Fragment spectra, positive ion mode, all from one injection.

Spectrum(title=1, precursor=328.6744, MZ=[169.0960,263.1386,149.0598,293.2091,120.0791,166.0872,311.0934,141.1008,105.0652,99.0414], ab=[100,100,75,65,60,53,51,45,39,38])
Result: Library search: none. Formula: undetermined. Low-mass fragments fit 105.0652 C3H9N2O2+. RT = 165 s

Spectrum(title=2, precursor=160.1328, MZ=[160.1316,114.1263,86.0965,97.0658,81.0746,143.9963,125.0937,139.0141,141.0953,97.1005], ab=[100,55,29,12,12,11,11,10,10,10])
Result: Best ion formula, uncertain: C8H18NO2+. RT = 131 s

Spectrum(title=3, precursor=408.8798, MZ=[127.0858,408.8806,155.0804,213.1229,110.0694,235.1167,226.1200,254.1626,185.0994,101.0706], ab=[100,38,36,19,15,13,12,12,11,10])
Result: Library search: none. Formula: undetermined. Low-mass fragments fit 101.0706 C4H9N2O+. RT = 118 s

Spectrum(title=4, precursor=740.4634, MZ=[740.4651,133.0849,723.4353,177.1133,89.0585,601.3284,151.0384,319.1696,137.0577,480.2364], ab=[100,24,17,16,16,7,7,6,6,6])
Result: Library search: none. Formula: undetermined. Mass differences fit NH3 to 723.4353. Low-mass fragments fit 89.0585 C4H9O2+. RT = 193 s

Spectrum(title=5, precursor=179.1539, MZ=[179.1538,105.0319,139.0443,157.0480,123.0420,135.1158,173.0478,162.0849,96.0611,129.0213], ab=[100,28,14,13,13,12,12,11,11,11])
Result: Best ion formula, uncertain: C11H19N2+. This spectrum alone may not be enough to confirm it. RT = 288 s

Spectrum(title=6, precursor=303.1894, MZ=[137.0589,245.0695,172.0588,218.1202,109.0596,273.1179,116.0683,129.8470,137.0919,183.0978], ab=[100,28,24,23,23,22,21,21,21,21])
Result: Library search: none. Formula: undetermined. RT = 75 s

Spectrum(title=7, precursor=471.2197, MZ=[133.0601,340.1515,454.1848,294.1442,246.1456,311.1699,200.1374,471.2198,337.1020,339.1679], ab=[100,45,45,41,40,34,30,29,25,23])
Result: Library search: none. Formula: undetermined. RT = 110 s

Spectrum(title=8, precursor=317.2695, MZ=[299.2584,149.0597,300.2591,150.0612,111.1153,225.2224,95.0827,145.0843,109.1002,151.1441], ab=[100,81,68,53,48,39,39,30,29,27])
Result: C18H37O4+; most likely C18H36O4 as [M+H]+. No structure assigned. Much of the strong signal is not assigned to this ion. RT = 412 s

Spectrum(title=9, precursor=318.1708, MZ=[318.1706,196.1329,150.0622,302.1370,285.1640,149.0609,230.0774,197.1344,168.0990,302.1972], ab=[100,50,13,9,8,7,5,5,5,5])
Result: Best ion formula, uncertain: C18H24NO4+. Estimated probability 0.85. RT = 201 s

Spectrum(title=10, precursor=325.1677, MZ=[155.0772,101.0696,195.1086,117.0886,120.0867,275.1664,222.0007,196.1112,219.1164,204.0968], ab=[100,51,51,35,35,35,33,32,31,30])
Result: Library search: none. Formula: undetermined. Low-mass fragments fit 101.0696 C4H9N2O+. RT = 72 s

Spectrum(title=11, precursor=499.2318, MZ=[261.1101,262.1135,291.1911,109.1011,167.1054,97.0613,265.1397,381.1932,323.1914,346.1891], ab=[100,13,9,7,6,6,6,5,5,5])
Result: Best ion formula, uncertain: C26H36NaO8+. Estimated probability 0.57. RT = 286 s

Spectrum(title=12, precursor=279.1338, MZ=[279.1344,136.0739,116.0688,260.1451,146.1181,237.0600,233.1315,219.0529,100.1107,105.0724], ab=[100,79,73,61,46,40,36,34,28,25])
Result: Best ion formula, uncertain: C14H19N2O4+. This spectrum alone may not be enough to confirm it. RT = 62 s

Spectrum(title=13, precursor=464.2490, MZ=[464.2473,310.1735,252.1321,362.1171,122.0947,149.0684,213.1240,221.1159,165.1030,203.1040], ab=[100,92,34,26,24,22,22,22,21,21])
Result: Best ion formula, uncertain: C21H38NO10+. This spectrum alone may not be enough to confirm it. RT = 92 s

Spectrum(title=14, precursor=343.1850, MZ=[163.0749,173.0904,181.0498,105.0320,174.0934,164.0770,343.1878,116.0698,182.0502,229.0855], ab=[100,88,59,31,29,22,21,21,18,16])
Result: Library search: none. Tentative formulas, best first: C16H27N2O6+ (68% of fragment height). Low-mass fragments fit 116.0698 C5H10NO2+. RT = 167 s

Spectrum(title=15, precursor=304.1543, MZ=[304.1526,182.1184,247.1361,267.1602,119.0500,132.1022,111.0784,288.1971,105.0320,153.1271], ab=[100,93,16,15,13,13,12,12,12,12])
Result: Best ion formula, uncertain: C17H22NO4+. RT = 226 s

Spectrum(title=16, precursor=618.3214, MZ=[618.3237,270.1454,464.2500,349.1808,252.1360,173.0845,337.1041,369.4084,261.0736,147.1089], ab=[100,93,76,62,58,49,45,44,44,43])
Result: Best ion formula, uncertain: C29H44N7O8+. This scan alone may not settle the call. Estimated probability 0.56. RT = 109 s

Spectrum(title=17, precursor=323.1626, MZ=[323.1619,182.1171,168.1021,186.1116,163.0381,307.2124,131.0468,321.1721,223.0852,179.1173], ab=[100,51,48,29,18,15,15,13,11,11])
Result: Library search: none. Formula: undetermined. RT = 204 s

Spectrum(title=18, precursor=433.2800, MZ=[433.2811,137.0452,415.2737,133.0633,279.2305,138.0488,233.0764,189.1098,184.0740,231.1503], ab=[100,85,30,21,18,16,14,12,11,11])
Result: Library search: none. Formula: undetermined. RT = 305 s

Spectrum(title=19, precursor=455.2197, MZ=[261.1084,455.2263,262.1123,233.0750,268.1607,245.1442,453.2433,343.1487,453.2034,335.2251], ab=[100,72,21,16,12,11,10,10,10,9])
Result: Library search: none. Formula: undetermined. RT = 272 s

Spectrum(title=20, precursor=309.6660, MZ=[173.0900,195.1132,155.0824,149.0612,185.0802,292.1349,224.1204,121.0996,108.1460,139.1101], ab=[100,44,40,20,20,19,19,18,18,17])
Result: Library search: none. Formula: undetermined. RT = 111 s

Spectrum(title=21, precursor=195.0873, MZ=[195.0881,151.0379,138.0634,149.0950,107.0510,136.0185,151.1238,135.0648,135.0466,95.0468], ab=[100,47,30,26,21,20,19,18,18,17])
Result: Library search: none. Formula: undetermined. Mass differences fit C2H4O2 to 135.0648. RT = 135 s

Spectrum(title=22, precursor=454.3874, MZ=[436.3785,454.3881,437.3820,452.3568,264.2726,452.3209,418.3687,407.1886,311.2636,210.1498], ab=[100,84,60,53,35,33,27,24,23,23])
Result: Best ion formula, uncertain: C27H52NO4+. This scan alone may not settle the call. RT = 523 s

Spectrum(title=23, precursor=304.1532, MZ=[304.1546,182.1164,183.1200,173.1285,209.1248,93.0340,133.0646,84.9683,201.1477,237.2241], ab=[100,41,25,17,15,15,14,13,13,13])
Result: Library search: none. Formula: undetermined. Low-mass fragments fit 93.0340 C6H5O+. RT = 481 s

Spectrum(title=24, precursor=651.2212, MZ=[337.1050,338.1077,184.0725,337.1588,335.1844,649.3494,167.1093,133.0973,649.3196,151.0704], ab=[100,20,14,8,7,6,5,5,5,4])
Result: Best ion formula, uncertain: C36H36NaO10+. Estimated probability 0.63. RT = 236 s

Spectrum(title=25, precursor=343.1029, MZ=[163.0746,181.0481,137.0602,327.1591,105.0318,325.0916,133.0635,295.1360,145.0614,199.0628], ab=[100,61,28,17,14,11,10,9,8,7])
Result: Best ion formula, uncertain: C15H19O9+. This scan alone may not settle the call. Estimated probability 0.78. RT = 180 s

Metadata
Source: Homo sapiens
Mass spectrometer: maXis
Preparation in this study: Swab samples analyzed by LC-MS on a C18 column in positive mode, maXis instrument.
Material: swab, mouth
Method: C18 column, positive mode, maXis
Data set: Surferbiome London
